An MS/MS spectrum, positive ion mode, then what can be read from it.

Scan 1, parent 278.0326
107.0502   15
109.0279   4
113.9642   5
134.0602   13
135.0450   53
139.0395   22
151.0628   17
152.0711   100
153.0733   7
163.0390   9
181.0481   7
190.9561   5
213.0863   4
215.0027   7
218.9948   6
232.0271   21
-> Tentatively DOPA sulfate, NC(Cc1ccc(O)c(OS(=O)(=O)O)c1)C(=O)O (C9H11NO7S, [M+H]+). Class: Carboxylic acids and derivatives. (p = 0.50). It comes off at 64 s.
Annotated peaks: 107.0502: C7H7O+ loss of C2H5NO6S; 109.0279: C6H5O2+ loss of C3H7NO5S; 113.9642: C3NO2S+ loss of C6H12O5; 134.0602: C8H8NO+ loss of CH4O6S; 135.0450: C8H7O2+ loss of CH5NO5S; 139.0395: C7H7O3+ loss of C2H5NO4S; 151.0628: C8H9NO2+•; 152.0711: C8H10NO2+ loss of CH2O5S; 218.9948: C7H7O6S+ loss of C2H5NO; 232.0271: C8H10NO5S+ loss of CH2O2
Ranked candidates for C9H11NO7S [M+H]+: DOPA sulfate, NC(Cc1ccc(O)c(OS(=O)(=O)O)c1)C(=O)O: 0.50; not listed: 0.50

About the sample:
Species: Kyphosus hawaiiensis
Instrument: maXis
Preparation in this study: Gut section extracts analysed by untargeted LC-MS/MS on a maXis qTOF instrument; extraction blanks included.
Sample: treatment: Sargassum diet; setting: farmed; material: stomach
Dataset: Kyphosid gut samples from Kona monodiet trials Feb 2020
